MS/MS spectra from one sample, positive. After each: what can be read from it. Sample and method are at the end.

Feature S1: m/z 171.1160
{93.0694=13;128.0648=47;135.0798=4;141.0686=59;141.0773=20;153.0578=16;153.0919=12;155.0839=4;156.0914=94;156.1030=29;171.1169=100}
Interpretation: The ion is C13H15+. This scan alone may not settle the call. tR 1.4 min.

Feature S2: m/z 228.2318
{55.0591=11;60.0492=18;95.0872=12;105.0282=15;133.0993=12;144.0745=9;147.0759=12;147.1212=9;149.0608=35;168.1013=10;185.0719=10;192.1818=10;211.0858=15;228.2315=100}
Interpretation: Unassigned. tR 1.4 min.

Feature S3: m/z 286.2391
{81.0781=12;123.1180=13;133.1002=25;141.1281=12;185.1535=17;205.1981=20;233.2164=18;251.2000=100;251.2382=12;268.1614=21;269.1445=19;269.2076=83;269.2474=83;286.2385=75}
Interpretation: Small ions: 123.1180 C9H15+. tR 1.4 min.

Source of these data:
Sample origin: Homo sapiens
Material: white adipose tissue
Time: 7 days
Method: positive ion mode
Dose: 1 uM
Data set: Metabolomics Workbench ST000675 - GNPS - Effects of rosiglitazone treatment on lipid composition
Keywords: Metabolomics Workbench, ST000675, MS analysis
Accession: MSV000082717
